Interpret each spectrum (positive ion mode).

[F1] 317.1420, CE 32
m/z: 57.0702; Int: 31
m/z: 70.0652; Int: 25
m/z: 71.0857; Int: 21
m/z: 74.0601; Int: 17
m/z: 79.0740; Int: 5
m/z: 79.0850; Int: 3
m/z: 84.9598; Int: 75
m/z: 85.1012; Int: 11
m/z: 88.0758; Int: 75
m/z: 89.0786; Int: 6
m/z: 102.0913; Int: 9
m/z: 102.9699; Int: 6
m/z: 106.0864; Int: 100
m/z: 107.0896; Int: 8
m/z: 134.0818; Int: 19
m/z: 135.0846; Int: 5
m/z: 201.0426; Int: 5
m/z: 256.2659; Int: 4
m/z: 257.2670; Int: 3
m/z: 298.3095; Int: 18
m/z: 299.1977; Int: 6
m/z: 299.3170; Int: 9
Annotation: By mass alone: 134.0818 C5H12NO3+, 106.0864 C4H12NO2+, 102.0913 C5H12NO+, 88.0758 C4H10NO+, 85.1012 C6H13+, 74.0601 C3H8NO+, 71.0857 C5H11+, 70.0652 C4H8N+, 57.0702 C4H9+. No confident formula. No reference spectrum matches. The spectrum may be mixed. Retention time: 13.8 min.

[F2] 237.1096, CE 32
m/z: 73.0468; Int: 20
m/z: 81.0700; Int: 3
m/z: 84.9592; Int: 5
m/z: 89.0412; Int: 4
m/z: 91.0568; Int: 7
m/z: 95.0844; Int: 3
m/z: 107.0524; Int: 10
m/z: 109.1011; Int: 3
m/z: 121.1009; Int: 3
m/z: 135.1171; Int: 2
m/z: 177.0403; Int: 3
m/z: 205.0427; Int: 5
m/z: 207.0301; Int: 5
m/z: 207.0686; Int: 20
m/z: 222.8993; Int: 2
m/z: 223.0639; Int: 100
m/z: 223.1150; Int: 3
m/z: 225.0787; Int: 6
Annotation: Likely siloxane background ion. The spectrum may be mixed. Retention time: 13.8 min.

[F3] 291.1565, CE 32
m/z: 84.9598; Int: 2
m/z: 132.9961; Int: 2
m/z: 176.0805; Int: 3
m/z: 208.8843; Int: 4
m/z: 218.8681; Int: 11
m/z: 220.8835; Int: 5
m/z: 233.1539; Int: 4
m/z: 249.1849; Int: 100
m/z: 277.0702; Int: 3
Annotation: Likely inorganic or metal-containing ion. This scan alone may not settle the call. The spectrum may be mixed. Retention time: 13.8 min.

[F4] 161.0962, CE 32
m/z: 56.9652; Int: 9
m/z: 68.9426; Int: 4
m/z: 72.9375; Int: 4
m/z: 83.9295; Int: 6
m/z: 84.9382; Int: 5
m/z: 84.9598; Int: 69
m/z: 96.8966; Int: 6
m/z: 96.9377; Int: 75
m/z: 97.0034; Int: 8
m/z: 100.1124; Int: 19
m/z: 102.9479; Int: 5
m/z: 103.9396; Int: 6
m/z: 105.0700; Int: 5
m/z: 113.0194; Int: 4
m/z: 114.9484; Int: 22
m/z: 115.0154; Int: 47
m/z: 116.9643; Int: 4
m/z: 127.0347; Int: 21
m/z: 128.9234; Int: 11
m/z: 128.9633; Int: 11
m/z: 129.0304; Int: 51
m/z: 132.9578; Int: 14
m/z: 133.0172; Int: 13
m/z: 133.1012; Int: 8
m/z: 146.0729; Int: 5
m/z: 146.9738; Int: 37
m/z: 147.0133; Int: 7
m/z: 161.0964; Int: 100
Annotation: Tentative composition C11H13O+. Possibly formed in the source. Much of the strong signal is not assigned to this ion. The spectrum may be mixed. Retention time: 13.8 min.

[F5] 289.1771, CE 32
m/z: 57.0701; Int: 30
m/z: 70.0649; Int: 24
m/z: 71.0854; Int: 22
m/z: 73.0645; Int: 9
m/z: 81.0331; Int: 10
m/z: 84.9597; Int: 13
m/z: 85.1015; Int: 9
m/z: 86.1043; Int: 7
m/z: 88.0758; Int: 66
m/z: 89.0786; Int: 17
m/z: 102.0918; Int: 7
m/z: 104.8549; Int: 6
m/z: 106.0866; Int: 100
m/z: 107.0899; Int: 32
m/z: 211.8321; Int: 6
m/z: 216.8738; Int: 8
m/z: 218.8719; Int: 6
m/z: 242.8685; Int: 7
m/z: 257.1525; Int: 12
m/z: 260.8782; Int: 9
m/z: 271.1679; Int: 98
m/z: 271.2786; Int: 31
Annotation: By mass alone: 106.0866 C4H12NO2+, 102.0918 C5H12NO+, 88.0758 C4H10NO+, 85.1015 C6H13+, 81.0331 C5H5O+, 73.0645 C4H9O+, 71.0854 C5H11+, 70.0649 C4H8N+, 57.0701 C4H9+. No confident formula. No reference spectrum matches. Retention time: 13.8 min.

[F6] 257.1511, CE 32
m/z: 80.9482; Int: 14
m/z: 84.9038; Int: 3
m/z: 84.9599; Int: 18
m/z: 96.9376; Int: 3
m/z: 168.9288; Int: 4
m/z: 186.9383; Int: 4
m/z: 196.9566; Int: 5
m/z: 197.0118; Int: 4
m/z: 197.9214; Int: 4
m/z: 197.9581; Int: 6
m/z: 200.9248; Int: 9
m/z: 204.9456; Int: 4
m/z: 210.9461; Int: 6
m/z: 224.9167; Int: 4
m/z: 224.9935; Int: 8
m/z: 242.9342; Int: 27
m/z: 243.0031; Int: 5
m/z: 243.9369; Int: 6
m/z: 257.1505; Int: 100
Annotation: Ion formula C15H22NaO2+; adduct and structure open. Another ion of the same compound would help confirm this. Retention time: 13.8 min.

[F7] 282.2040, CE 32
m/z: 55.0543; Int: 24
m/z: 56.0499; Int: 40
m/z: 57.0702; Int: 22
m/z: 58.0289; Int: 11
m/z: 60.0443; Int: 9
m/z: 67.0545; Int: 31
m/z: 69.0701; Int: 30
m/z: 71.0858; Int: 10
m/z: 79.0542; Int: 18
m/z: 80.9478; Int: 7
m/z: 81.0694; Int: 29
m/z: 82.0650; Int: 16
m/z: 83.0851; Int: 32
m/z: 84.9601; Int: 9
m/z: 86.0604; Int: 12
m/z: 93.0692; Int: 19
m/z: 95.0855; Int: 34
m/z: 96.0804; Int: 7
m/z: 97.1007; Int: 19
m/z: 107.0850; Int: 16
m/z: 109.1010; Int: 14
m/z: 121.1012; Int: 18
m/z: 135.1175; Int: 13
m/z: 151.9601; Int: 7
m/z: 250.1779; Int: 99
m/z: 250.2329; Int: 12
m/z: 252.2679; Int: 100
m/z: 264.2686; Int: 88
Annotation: Precursor loses CH4O to 250.1779. By mass alone: 97.1007 C7H13+, 86.0604 C4H8NO+, 83.0851 C6H11+, 82.0650 C5H8N+, 81.0694 C6H9+, 79.0542 C6H7+, 71.0858 C5H11+, 69.0701 C5H9+, 67.0545 C5H7+, 60.0443 C2H6NO+, 58.0289 C2H4NO+, 57.0702 C4H9+, 56.0499 C3H6N+, 55.0543 C4H7+. No confident formula. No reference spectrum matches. Retention time: 13.8 min.

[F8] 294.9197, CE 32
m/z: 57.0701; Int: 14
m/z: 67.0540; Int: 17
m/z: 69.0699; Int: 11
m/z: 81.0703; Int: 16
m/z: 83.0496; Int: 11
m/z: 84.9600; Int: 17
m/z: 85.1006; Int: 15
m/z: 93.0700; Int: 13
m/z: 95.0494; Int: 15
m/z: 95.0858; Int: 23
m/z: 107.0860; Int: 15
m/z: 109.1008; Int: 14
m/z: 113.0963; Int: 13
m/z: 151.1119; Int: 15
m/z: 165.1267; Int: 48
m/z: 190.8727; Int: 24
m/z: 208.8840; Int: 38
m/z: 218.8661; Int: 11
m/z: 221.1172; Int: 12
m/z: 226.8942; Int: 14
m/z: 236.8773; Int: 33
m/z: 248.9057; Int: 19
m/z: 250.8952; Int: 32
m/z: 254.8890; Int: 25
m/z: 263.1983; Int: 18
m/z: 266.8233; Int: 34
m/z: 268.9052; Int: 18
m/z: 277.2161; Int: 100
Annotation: Likely inorganic or metal-containing ion. This scan alone may not settle the call. The spectrum may be mixed. Retention time: 13.8 min.

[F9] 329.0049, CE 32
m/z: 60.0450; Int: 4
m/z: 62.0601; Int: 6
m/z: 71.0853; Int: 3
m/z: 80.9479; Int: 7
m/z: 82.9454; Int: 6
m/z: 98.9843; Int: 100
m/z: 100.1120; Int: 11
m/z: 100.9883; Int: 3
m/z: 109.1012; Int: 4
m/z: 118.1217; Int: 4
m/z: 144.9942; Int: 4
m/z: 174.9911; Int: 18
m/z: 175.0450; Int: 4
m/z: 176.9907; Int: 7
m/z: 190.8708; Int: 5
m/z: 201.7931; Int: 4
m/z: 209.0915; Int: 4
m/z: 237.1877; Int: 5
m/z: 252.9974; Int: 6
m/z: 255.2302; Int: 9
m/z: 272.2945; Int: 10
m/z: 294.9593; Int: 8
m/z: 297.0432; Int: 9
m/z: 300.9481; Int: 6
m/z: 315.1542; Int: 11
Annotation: Tentative composition C9H19Cl3O4P+. What was isolated is the M+2 isotope of that ion. The spectrum may be mixed. Retention time: 13.8 min.

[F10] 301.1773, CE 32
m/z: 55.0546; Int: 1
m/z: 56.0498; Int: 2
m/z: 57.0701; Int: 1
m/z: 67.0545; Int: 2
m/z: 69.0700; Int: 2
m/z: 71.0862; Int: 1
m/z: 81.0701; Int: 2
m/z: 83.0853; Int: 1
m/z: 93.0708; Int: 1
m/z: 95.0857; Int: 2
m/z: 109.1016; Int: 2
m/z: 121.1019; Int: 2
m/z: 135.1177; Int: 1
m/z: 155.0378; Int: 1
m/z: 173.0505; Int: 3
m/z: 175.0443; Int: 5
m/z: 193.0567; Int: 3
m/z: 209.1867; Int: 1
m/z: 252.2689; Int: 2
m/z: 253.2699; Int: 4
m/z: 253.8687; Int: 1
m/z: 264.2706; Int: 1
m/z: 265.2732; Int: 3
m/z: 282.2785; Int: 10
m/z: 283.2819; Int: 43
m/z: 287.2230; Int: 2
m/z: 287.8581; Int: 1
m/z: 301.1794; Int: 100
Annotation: Ion formula C17H26NaO3+; adduct and structure open. Another ion of the same compound would help confirm this. Retention time: 13.9 min.

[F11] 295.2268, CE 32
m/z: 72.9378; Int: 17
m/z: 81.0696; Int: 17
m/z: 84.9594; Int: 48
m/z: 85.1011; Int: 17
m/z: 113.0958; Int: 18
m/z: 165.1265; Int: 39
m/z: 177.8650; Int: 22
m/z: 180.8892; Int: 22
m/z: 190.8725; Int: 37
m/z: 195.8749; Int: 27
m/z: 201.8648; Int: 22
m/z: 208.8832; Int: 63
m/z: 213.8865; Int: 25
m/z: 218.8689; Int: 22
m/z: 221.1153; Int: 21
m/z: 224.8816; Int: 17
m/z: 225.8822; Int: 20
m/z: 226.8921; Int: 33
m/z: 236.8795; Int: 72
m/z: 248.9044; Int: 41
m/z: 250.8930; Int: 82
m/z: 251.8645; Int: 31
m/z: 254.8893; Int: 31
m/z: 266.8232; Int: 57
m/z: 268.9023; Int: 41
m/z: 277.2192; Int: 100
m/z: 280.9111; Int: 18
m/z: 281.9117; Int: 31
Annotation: By mass alone: 113.0958 C7H13O+, 85.1011 C6H13+, 81.0696 C6H9+. No confident formula. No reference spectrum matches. The spectrum may be mixed. Retention time: 13.9 min.

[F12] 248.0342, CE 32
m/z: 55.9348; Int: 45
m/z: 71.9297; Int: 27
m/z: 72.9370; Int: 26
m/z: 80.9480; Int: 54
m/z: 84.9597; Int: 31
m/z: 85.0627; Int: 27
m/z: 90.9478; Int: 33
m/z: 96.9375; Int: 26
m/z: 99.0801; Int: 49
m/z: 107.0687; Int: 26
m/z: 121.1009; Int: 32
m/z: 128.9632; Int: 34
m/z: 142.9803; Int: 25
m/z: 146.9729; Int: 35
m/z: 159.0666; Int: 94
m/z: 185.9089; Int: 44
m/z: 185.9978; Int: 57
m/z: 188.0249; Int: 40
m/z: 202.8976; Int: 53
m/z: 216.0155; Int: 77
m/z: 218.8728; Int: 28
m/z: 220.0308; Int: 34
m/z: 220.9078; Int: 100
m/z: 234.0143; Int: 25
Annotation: Likely inorganic or metal-containing ion. The spectrum may be mixed. Retention time: 13.9 min.

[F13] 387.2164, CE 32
m/z: 60.9167; Int: 8
m/z: 85.0286; Int: 100 C4H5O2+
m/z: 86.0314; Int: 15
Annotation: Tentative composition C23H31O5+. Retention time: 13.9 min.
Chance of each structure for C23H30O5 [M+H]+: CC(=O)CC(=O)C1(O)C(O)CC2C3CCC4=CC(=O)CCC4(C)C3=CCC21C (0.09); CC(=O)CC(=O)C1(O)CCC2C3CCC4=CC(=O)C=CC4(C)C3C(O)CC21C (0.03); other (0.88)

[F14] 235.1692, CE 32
m/z: 57.0702; Int: 9 C4H9+ (piece *C(C)(C)C)
m/z: 123.0443; Int: 1 C7H7O2+
m/z: 179.1066; Int: 19 C11H15O2+ (piece *c1cc(C=O)cc(C(C)(C)C)c1O)
m/z: 235.1692; Int: 100 precursor
Annotation: Likely 3,5-Ditert-butyl-4-hydroxybenzaldehyde, CC(C)(C)c1cc(C=O)cc(C(C)(C)C)c1O (C15H22O2, [M+H]+). Retention time: 13.9 min.
Chance of each structure for C15H22O2 [M+H]+: 3,5-Ditert-butyl-4-hydroxybenzaldehyde, CC(C)(C)c1cc(C=O)cc(C(C)(C)C)c1O (0.88); 3,5-Di-tert-butylsalicylaldehyde, CC(C)(C)c1cc(C=O)c(O)c(C(C)(C)C)c1 (0.06); other (0.06)

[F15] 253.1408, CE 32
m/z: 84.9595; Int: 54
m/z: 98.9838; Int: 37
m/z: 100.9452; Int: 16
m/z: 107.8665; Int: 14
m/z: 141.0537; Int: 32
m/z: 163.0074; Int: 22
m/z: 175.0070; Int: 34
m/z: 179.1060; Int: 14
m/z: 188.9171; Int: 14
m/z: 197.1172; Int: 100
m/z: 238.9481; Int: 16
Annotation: Tentative composition C12H22NaO4+. Another ion of the same compound would help confirm this. The spectrum may be mixed. Retention time: 13.9 min.

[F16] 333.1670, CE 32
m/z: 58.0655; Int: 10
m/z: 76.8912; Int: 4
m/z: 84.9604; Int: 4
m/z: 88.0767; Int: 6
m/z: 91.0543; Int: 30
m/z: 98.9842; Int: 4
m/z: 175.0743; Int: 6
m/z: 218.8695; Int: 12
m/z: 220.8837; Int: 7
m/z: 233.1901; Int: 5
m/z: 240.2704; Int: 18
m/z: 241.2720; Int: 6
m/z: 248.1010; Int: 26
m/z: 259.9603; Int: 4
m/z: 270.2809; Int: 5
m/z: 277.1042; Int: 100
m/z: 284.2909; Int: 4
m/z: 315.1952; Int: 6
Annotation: Precursor loses C4H8 to 277.1042. By mass alone: 91.0543 C7H7+, 58.0655 C3H8N+. No confident formula. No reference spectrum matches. Retention time: 13.9 min.

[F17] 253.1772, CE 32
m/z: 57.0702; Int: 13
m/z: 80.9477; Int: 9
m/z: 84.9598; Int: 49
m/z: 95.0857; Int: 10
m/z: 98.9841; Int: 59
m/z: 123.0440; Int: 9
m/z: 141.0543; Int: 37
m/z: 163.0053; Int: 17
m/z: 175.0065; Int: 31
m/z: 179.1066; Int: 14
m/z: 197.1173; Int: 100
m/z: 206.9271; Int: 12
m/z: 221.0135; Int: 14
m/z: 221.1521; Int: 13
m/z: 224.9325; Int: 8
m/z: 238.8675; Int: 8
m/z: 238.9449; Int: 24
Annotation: By mass alone: 57.0702 C4H9+. No confident formula. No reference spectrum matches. The spectrum may be mixed. Retention time: 13.9 min.

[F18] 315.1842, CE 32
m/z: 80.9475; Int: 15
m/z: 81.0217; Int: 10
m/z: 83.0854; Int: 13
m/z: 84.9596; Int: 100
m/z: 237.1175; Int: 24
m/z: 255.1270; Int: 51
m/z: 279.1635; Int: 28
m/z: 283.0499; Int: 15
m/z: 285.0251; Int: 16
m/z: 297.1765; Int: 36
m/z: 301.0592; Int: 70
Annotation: Precursor loses 2 H2O to 279.1635. By mass alone: 83.0854 C6H11+. No confident formula. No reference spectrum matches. Retention time: 13.9 min.

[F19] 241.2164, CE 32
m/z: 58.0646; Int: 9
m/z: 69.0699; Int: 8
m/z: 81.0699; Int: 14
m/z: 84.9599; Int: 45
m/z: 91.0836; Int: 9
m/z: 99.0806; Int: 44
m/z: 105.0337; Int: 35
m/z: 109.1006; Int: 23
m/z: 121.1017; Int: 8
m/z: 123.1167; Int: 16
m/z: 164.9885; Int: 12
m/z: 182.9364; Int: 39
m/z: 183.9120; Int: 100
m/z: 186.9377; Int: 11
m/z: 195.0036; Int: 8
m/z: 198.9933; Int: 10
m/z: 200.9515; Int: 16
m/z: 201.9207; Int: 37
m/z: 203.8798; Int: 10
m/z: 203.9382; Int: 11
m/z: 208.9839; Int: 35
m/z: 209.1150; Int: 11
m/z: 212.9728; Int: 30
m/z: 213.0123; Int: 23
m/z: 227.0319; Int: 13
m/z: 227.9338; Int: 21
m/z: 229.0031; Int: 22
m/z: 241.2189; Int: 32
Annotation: Likely formula C15H28O2 ([M+H]+, ion C15H29O2+). Much of the strong signal is not assigned to this ion. The spectrum may be mixed. Retention time: 13.9 min.

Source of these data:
Acquired on: Thermo Q Exactive HF-X Orbitrap
Run type: pooled QC
Sample: chromatography: Reversed phase; Acquity UPLC HSS T3 C18 (100 x 2.1mm, 1.8um); material: Seminal plasma
Project: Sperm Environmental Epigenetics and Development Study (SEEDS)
